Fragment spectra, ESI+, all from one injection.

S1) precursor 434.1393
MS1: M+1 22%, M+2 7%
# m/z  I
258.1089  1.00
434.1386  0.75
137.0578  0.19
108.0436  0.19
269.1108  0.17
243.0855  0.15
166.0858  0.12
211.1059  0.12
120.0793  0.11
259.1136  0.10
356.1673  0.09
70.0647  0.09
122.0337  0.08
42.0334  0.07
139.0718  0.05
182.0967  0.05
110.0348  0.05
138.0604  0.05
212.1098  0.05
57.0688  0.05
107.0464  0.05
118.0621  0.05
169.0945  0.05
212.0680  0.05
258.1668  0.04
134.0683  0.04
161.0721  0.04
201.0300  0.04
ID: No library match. Ranked ion formulas (unconfirmed): C14H29NO12P+ (93% of fragment height); C19H25NNaO9+ (92% of fragment height). Losses from the precursor: C6H8O6 to 258.1089. By mass alone: 70.0647 C4H8N+, 42.0334 C2H4N+. Elutes at 5.1 min. Collision energy 20.

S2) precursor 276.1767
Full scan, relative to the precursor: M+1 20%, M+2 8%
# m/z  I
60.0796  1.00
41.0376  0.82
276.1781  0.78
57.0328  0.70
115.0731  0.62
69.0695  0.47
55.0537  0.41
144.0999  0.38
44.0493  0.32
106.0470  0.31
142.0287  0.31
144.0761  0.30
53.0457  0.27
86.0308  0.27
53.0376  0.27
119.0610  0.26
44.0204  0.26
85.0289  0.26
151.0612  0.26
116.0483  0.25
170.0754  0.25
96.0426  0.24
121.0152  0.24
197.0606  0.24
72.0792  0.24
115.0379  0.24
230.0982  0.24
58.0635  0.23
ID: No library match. Ranked ion formulas (unconfirmed): C13H26NO5+ (75% of fragment height). By mass alone: 85.0289 C4H5O2+, 72.0792 C4H10N+, 69.0695 C5H9+, 60.0796 C3H10N+, 58.0635 C3H8N+, 57.0328 C3H5O+, 55.0537 C4H7+, 44.0493 C2H6N+, 41.0376 C3H5+. Elutes at 5.1 min. Collision energy 20.

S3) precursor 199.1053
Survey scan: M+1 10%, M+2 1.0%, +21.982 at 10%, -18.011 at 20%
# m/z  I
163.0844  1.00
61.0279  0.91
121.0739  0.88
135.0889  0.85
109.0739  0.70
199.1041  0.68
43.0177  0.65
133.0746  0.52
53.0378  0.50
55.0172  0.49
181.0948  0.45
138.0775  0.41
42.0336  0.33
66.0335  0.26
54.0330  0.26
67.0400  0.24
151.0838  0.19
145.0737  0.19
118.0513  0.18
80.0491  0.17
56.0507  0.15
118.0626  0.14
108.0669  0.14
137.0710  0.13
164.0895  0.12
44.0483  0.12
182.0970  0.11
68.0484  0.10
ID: Ion C9H15N2O3+, likely [M+H]+ of C9H14N2O3; structure open. Estimated probability 0.84. Elutes at 5.1 min. Collision energy 20.
Peak formulas, by exact mass: 42.0336: C2H4N+; 43.0177: C2H3O+; 44.0483: C2H6N+; 53.0378: C4H5+; 54.0330: C3H4N+; 55.0172: C3H3O+; 56.0507: C3H6N+; 61.0279: C2H5O2+; 66.0335: C4H4N+; 68.0484: C4H6N+; 80.0491: C5H6N+; 109.0739: C6H9N2+; 121.0739: C7H9N2+; 133.0746: C8H9N2+; 137.0710: C7H9N2O+; 145.0737: C9H9N2+; 163.0844: C9H11N2O+; 181.0948: C9H13N2O2+
Chance of each structure for C9H14N2O3 [M+H]+: 0.39 2-Methyl-3-(2',3',4'-trihydroxybutyl)pyrazine, Cc1nccnc1CC(O)C(O)CO; 0.14 4-(6-methylpyrazin-2-yl)butane-1,2,3-triol, Cc1cncc(CC(O)C(O)CO)n1; 0.47 none of these

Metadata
Sample origin: Homo sapiens
Mass spectrometer: Bruker TIMS tof MS
Study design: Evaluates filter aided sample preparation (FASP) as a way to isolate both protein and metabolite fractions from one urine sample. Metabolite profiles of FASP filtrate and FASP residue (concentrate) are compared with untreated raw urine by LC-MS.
Material: urine
Extract: FASP filtrate
Sample: sample source: Urine; factor: Metabolite peak Area; chromatography: Reversed phase; Bruker Intensity Solo 1.8 C18-2 (2.1 × 100 mm 1.8 μm 90 Å)
Data set: Evaluation of FASP protocol for a mass spectrometry based multiomics analysis of urine sample
